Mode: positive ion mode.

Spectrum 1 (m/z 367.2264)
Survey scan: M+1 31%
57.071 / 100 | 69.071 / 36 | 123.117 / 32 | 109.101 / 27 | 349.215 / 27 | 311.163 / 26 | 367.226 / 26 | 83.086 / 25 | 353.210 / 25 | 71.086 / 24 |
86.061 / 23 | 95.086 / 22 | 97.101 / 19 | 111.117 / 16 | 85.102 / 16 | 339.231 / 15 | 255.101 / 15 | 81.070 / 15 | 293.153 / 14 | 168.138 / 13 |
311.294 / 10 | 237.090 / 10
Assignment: Likely formula C24H30O3 ([M+H]+, ion C24H31O3+). RT = 14.7 min CE 30.
Peak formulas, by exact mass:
- 57.071 C4H9+
- 69.071 C5H9+
- 71.086 C5H11+
- 81.070 C6H9+
- 83.086 C6H11+
- 85.102 C6H13+
- 95.086 C7H11+
- 97.101 C7H13+
- 109.101 C8H13+
- 111.117 C8H15+
- 367.226 C24H31O3+ precursor

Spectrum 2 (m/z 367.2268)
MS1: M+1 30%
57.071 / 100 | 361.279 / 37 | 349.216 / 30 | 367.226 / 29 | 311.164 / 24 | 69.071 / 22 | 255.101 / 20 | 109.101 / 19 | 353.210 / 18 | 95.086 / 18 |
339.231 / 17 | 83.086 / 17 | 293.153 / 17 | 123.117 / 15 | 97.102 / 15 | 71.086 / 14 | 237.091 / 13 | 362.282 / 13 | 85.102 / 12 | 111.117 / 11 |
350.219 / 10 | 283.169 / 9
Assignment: Likely formula C24H30O3 ([M+H]+, ion C24H31O3+). RT = 14.5 min CE 30.
Peak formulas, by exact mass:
- 57.071 C4H9+
- 69.071 C5H9+
- 71.086 C5H11+
- 83.086 C6H11+
- 85.102 C6H13+
- 95.086 C7H11+
- 97.102 C7H13+
- 109.101 C8H13+
- 111.117 C8H15+
- 237.091 C16H13O2+
- 283.169 C19H23O2+ loss of C5H8O
- 367.226 C24H31O3+ precursor

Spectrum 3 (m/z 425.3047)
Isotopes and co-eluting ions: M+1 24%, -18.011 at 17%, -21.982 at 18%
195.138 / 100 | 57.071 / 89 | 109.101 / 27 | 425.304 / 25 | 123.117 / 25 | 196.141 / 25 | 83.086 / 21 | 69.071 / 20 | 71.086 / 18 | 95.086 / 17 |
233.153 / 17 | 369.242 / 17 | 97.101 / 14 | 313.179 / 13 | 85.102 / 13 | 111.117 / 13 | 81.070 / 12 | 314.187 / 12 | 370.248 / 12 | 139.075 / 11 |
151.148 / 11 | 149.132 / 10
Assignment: Small ions: 151.148 C11H19+, 111.117 C8H15+, 109.101 C8H13+, 97.101 C7H13+, 95.086 C7H11+, 85.102 C6H13+, 83.086 C6H11+, 81.070 C6H9+, 71.086 C5H11+, 69.071 C5H9+. RT = 14.7 min CE 30.

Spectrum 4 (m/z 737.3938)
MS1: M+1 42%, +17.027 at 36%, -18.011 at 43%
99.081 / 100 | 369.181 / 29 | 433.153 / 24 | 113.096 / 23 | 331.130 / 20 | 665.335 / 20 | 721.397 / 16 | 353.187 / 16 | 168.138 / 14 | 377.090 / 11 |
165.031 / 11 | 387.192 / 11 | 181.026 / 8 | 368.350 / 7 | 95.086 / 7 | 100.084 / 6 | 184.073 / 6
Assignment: Small ions: 113.096 C7H13O+, 99.081 C6H11O+, 95.086 C7H11+. RT = 14.7 min CE 30.

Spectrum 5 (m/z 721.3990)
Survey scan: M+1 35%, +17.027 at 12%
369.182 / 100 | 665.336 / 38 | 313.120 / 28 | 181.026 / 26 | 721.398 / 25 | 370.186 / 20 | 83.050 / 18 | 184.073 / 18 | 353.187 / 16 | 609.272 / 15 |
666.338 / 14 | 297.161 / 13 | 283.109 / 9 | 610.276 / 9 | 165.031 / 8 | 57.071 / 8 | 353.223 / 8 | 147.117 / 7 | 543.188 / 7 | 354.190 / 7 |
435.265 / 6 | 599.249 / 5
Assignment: Neutral losses: C4H8 to 665.336. Small ions: 147.117 C11H15+, 83.050 C5H7O+. RT = 14.7 min CE 30.

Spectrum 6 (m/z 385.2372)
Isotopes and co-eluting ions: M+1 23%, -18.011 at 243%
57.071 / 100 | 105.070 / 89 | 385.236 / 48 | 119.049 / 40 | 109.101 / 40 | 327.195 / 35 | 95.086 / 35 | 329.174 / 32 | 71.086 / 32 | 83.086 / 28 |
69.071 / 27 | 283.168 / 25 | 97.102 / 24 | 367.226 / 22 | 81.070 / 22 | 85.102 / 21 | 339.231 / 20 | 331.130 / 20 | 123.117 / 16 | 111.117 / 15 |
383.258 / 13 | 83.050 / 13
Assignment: Ion formula probably C24H33O4+. RT = 14.6 min CE 30.
Peak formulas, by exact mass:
- 57.071 C4H9+
- 69.071 C5H9+
- 71.086 C5H11+
- 81.070 C6H9+
- 83.050 C5H7O+
- 83.086 C6H11+
- 85.102 C6H13+
- 95.086 C7H11+
- 97.102 C7H13+
- 105.070 C8H9+
- 109.101 C8H13+
- 111.117 C8H15+
- 119.049 C8H7O+
- 327.195 C21H27O3+ loss of C3H6O
- 367.226 C24H31O3+ loss of H2O
- 385.236 C24H33O4+ precursor

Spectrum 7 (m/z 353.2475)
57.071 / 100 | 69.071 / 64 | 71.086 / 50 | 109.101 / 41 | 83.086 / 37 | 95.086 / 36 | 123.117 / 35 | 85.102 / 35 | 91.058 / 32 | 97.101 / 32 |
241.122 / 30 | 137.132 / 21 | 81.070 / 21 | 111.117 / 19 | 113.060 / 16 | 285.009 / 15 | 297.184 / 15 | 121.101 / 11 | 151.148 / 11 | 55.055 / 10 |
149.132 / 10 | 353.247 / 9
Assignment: Ion formula probably C24H33O2+. The spectrum may be mixed. RT = 14.6 min CE 30.
Peak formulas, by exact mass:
- 55.055 C4H7+
- 57.071 C4H9+
- 69.071 C5H9+
- 71.086 C5H11+
- 81.070 C6H9+
- 83.086 C6H11+
- 85.102 C6H13+
- 95.086 C7H11+
- 97.101 C7H13+
- 109.101 C8H13+
- 111.117 C8H15+
- 113.060 C6H9O2+
- 121.101 C9H13+
- 137.132 C10H17+
- 149.132 C11H17+
- 151.148 C11H19+
- 353.247 C24H33O2+ precursor

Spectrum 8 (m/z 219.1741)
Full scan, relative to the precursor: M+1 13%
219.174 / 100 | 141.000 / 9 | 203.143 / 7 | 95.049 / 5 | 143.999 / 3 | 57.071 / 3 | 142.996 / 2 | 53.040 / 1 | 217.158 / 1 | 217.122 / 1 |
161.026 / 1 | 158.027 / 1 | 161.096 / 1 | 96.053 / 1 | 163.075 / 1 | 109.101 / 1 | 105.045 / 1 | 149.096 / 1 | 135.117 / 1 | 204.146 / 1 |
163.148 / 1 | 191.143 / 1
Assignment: Ion formula probably C15H23O+. RT = 14.7 min CE 30.

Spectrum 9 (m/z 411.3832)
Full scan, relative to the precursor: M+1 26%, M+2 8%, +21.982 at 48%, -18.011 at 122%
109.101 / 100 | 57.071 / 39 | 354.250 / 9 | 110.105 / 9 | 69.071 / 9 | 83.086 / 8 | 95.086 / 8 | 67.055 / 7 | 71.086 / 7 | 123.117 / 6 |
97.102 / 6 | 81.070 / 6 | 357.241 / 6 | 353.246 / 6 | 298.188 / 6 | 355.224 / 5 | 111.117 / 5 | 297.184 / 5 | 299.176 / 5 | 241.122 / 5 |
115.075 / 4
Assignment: Ion formula probably C26H51O3+. RT = 14.6 min CE 30.
Peak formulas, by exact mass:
- 57.071 C4H9+
- 67.055 C5H7+
- 69.071 C5H9+
- 71.086 C5H11+
- 81.070 C6H9+
- 83.086 C6H11+
- 95.086 C7H11+
- 97.102 C7H13+
- 109.101 C8H13+
- 111.117 C8H15+
- 115.075 C6H11O2+

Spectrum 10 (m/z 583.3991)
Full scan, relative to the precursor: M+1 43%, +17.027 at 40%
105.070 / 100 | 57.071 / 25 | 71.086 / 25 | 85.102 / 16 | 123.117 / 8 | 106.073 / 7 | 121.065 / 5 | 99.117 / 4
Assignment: Tentative formulas, best first: C36H55O6+ 0.68. The first would be C36H54O6 as [M+H]+. Assuming C36H55O6+: fragments: 121.065 C8H9O+, 105.070 C8H9+, 99.117 C7H15+, 85.102 C6H13+, 71.086 C5H11+, 57.071 C4H9+. RT = 14.7 min CE 30.

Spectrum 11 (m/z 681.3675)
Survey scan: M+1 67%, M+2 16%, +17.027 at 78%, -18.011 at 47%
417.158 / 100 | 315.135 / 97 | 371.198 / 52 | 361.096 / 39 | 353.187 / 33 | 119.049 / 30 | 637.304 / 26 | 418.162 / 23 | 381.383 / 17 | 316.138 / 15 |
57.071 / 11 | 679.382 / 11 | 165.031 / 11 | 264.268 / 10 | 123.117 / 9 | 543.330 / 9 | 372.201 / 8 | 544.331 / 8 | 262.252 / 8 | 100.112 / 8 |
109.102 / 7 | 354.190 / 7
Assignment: Small ions: 109.102 C8H13+, 100.112 C6H14N+. RT = 14.6 min CE 30.

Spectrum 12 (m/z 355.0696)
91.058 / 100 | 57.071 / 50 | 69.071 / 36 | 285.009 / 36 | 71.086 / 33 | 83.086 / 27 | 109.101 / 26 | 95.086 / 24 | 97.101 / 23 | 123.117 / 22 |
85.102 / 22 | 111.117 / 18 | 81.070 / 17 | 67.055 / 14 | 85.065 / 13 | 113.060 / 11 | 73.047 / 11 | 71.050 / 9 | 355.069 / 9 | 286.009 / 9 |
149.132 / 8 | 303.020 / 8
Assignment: Small ions: 149.132 C11H17+, 113.060 C6H9O2+, 111.117 C8H15+, 109.101 C8H13+, 97.101 C7H13+, 95.086 C7H11+, 85.102 C6H13+, 85.065 C5H9O+, 83.086 C6H11+, 81.070 C6H9+, 71.086 C5H11+, 71.050 C4H7O+, 69.071 C5H9+, 67.055 C5H7+. RT = 14.7 min CE 30.

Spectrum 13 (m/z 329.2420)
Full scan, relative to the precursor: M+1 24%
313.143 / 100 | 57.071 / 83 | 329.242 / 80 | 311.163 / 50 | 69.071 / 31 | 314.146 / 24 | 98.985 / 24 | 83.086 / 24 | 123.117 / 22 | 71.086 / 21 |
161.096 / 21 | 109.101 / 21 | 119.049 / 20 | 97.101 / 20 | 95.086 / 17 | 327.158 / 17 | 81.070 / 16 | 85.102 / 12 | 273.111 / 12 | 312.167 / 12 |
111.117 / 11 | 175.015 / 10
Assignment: Small ions: 111.117 C8H15+, 109.101 C8H13+, 97.101 C7H13+, 95.086 C7H11+, 85.102 C6H13+, 83.086 C6H11+, 81.070 C6H9+, 71.086 C5H11+, 69.071 C5H9+. RT = 14.6 min CE 30.

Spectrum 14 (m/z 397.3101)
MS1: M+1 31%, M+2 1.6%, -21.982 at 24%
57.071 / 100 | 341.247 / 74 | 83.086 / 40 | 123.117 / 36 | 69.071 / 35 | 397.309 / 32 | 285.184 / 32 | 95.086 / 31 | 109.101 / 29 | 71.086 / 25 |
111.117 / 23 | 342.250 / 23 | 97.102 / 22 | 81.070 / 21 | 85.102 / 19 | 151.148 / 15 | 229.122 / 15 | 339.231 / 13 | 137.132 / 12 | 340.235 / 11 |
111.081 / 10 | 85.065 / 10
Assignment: Ion formula probably C27H41O2+. RT = 14.6 min CE 30.
Peak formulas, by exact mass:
- 57.071 C4H9+
- 69.071 C5H9+
- 71.086 C5H11+
- 81.070 C6H9+
- 83.086 C6H11+
- 85.065 C5H9O+
- 85.102 C6H13+
- 95.086 C7H11+
- 97.102 C7H13+
- 109.101 C8H13+
- 111.081 C7H11O+
- 111.117 C8H15+
- 137.132 C10H17+
- 151.148 C11H19+
- 229.122 C15H17O2+
- 285.184 C19H25O2+
- 397.309 C27H41O2+ precursor

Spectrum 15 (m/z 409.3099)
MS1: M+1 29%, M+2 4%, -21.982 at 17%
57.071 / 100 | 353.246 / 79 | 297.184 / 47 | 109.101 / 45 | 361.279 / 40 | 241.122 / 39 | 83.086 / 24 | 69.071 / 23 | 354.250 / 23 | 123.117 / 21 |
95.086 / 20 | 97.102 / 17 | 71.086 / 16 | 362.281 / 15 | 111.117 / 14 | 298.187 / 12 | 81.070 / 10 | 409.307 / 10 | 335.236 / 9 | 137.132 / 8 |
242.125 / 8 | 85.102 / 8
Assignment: Tentatively CC(C)(C)C1=CC(=C2C=C(C(C)(C)C)C(=O)C(C(C)(C)C)=C2)C=C(C(C)(C)C)C1=O or a related isomer (C28H40O2, [M+H]+). RT = 14.6 min CE 30.
Peak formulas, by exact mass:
- 57.071 C4H9+
- 69.071 C5H9+
- 71.086 C5H11+
- 81.070 C6H9+
- 83.086 C6H11+
- 85.102 C6H13+
- 95.086 C7H11+
- 97.102 C7H13+
- 109.101 C8H13+
- 111.117 C8H15+
- 137.132 C10H17+
- 241.122 C16H17O2+
- 409.307 C28H41O2+ precursor
Chance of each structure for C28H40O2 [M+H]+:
- CC(C)(C)C1=CC(=C2C=C(C(C)(C)C)C(=O)C(C(C)(C)C)=C2)C=C(C(C)(C)C)C1=O: 0.26
- CCC(C)C1=CC(=C2C=C(C(C)CC)C(=O)C(C(C)CC)=C2)C=C(C(C)CC)C1=O: 0.04
- something else: 0.70

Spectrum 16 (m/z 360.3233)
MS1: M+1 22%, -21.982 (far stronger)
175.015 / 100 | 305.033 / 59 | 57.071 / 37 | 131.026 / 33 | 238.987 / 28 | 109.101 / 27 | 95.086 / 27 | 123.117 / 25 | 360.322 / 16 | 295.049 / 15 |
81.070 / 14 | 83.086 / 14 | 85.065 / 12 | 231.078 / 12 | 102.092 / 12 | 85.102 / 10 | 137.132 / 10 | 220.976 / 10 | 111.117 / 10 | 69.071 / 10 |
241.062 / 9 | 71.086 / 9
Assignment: Composition C22H43NNaO+; not identified further. Another ion of the same compound would help confirm this. RT = 14.7 min CE 30.

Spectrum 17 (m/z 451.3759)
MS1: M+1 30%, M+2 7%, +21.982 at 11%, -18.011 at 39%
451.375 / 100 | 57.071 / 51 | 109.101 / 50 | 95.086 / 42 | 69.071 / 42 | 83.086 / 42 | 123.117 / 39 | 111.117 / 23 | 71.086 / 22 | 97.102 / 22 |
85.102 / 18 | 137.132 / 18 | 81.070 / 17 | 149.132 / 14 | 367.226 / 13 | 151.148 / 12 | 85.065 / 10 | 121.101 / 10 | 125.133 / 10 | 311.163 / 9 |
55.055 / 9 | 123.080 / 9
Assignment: Small ions: 151.148 C11H19+, 149.132 C11H17+, 137.132 C10H17+, 125.133 C9H17+, 123.080 C8H11O+, 121.101 C9H13+, 111.117 C8H15+, 109.101 C8H13+, 97.102 C7H13+, 95.086 C7H11+, 85.102 C6H13+, 85.065 C5H9O+, 83.086 C6H11+, 81.070 C6H9+, 71.086 C5H11+, 69.071 C5H9+. RT = 14.6 min CE 30.

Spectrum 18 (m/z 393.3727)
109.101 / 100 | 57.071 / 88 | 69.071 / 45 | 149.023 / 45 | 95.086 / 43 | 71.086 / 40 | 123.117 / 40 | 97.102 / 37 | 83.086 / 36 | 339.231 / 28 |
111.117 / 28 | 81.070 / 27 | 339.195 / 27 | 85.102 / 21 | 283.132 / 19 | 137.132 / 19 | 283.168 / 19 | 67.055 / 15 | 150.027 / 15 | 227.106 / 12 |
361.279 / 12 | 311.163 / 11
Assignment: A weak lead: FA 26:2, C26H48O2, [M+H]+. The spectrum may be mixed. RT = 14.6 min CE 30.
Peak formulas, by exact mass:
- 57.071 C4H9+
- 67.055 C5H7+
- 69.071 C5H9+
- 71.086 C5H11+
- 81.070 C6H9+
- 83.086 C6H11+
- 85.102 C6H13+
- 95.086 C7H11+
- 97.102 C7H13+
- 109.101 C8H13+
- 111.117 C8H15+
- 137.132 C10H17+

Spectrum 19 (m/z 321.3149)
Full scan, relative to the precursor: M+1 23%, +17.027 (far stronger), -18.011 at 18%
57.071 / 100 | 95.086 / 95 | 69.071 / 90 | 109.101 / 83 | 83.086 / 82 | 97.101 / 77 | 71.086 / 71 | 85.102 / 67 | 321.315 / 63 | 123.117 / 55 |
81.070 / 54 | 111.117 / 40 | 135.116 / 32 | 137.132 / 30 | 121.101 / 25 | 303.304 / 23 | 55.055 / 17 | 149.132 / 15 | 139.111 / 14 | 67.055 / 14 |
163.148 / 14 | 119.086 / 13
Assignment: Likely formula C22H42O2 ([M+H-H2O]+, ion C22H41O+). Class: Fatty Acyls. RT = 14.7 min CE 30.
Peak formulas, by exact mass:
- 55.055 C4H7+
- 57.071 C4H9+
- 67.055 C5H7+
- 69.071 C5H9+
- 71.086 C5H11+
- 81.070 C6H9+
- 83.086 C6H11+
- 85.102 C6H13+
- 95.086 C7H11+
- 97.101 C7H13+
- 109.101 C8H13+
- 111.117 C8H15+
- 119.086 C9H11+
- 121.101 C9H13+
- 135.116 C10H15+
- 137.132 C10H17+
- 139.111 C9H15O+
- 149.132 C11H17+
- 163.148 C12H19+
- 321.315 C22H41O+ precursor

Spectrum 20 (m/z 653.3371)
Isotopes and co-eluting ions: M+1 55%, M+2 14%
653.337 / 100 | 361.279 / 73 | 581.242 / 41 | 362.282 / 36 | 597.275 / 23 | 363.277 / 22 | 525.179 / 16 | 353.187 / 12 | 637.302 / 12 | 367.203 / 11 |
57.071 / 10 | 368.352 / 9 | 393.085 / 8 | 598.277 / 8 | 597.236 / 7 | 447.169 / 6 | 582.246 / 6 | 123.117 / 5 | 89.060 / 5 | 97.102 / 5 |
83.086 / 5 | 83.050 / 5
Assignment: Neutral losses: C4H8 to 597.275. Small ions: 97.102 C7H13+, 89.060 C4H9O2+, 83.086 C6H11+, 83.050 C5H7O+. RT = 14.5 min CE 30.

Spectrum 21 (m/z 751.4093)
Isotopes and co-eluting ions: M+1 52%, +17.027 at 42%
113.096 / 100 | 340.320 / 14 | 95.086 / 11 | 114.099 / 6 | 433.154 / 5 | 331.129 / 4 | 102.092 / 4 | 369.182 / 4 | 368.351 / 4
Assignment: Small ions: 113.096 C7H13O+, 95.086 C7H11+. RT = 14.6 min CE 30.

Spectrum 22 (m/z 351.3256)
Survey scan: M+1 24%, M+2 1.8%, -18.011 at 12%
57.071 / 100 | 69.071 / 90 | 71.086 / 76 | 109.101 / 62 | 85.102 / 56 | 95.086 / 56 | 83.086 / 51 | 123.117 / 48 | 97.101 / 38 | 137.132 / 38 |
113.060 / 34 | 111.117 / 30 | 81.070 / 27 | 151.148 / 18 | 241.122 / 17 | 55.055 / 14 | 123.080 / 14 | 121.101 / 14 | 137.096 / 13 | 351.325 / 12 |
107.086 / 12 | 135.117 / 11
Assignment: Ion formula probably C23H43O2+. RT = 14.7 min CE 30.
Peak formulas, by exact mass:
- 55.055 C4H7+
- 57.071 C4H9+
- 69.071 C5H9+
- 71.086 C5H11+
- 81.070 C6H9+
- 83.086 C6H11+
- 85.102 C6H13+
- 95.086 C7H11+
- 97.101 C7H13+
- 107.086 C8H11+
- 109.101 C8H13+
- 111.117 C8H15+
- 113.060 C6H9O2+
- 121.101 C9H13+
- 123.080 C8H11O+
- 135.117 C10H15+
- 137.096 C9H13O+
- 137.132 C10H17+
- 151.148 C11H19+
- 351.325 C23H43O2+ precursor

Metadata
Source: Cricetulus griseus
Instrument: Thermo Q Exactive Orbitrap
Material: Golgi membrane from CHO cells
Extract: acidified chloroform/methanol (1:2)
Run details: chromatography: Reversed phase; ACQUITY BEH C8 column (2.1 × 100 mm, 1.7 µm); Golgi membrane sample
Dataset: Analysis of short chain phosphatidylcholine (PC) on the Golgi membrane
